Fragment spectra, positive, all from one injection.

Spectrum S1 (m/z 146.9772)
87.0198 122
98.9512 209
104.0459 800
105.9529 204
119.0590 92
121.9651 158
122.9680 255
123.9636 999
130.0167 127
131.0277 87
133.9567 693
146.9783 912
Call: Reads as inorganic or metal-containing ion. A better scan would help confirm this. tR 9.4 min.

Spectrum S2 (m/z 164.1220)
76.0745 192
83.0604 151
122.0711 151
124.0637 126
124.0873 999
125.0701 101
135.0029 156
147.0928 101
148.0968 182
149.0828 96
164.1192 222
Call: No confident match or formula. tR 9.7 min.

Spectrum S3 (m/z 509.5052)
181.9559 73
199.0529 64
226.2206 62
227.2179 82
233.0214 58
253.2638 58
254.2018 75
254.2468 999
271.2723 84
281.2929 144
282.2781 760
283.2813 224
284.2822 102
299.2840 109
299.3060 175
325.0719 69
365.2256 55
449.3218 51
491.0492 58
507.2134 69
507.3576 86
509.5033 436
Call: Best ion formula, uncertain: C32H65N2O2+. A better scan would help confirm this. tR 9.8 min.
Chance of each structure for C32H64N2O2 [M+H]+: N-[2-(tetradecanoylamino)ethyl]hexadecanamide, CCCCCCCCCCCCCCCC(=O)NCCNC(=O)CCCCCCCCCCCCC, p=0.09; N-[4-(tetradecanoylamino)butyl]tetradecanamide, CCCCCCCCCCCCCC(=O)NCCCCNC(=O)CCCCCCCCCCCCC, p=0.03; something else, p=0.88
Annotated peaks: 253.2638 C16H33N2+; 254.2468 C16H32NO+; 271.2723 C16H35N2O+; 281.2929 C18H37N2+; 282.2781 C18H36NO+; 509.5033 precursor

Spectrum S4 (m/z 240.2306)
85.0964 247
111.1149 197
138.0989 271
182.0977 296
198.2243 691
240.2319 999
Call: Best ion formula, uncertain: C15H30NO+. A better scan would help confirm this. Some main peaks are unassigned, so the spectrum may be mixed. tR 10.1 min.

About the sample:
Sample origin: Homo sapiens
MS platform: maXis impact HD
Extract: 90% ethanol-water
Method: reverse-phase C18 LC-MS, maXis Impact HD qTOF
Material: stool (fecal swab)
Project: American Gut Phase 1 - Metabolomics
